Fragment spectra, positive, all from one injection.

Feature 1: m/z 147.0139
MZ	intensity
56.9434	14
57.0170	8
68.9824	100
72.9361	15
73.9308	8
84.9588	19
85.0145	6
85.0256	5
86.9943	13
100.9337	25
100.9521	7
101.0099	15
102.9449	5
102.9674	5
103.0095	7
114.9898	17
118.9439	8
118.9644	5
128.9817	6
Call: Likely inorganic or metal-containing ion. RT 1329 s.

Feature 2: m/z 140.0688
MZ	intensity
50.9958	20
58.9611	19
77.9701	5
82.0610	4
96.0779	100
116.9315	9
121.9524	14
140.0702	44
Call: Ion formula probably C5H11NNaO2+. RT 1346 s.
Peak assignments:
m/z 96.0779 C4H11NNa+
m/z 140.0702 precursor
Ranked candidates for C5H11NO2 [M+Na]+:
VALINE, CC(C)C(N)C(=O)O 0.10
other 0.90

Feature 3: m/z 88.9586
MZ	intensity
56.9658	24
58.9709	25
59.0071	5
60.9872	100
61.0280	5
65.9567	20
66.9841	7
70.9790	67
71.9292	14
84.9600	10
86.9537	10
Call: Likely inorganic or metal-containing ion. RT 1411 s.

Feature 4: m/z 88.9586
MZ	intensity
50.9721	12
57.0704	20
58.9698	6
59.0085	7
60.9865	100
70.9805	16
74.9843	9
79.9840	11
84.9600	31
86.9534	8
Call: Likely inorganic or metal-containing ion. RT 1454 s.

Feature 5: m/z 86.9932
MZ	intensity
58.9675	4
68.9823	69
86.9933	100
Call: Likely inorganic or metal-containing ion. RT 1476 s.

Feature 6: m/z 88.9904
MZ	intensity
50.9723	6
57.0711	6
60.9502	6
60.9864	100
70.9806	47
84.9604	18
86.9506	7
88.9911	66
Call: Likely inorganic or metal-containing ion. RT 1484 s.

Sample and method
Sample origin: Mus musculus
MS platform: 6545 Q-TOF LC/MS
Preparation in this study: BALF extracted with chloroform-methanol-water (1:3:1); Agilent 6545 Q-TOF, Poroshell 120 SB-C18 reversed-phase column, positive ESI mode, MS1 threshold 1E4, MS2 1E3.
Material: bronchoalveolar lavage fluid
Latitude and longitude as deposited: 40.00 N, 83.02 W
Extract: chloroform-methanol-water (1:3:1)
Treatment: ARDS, sham treatment
Health: ARDS
Title: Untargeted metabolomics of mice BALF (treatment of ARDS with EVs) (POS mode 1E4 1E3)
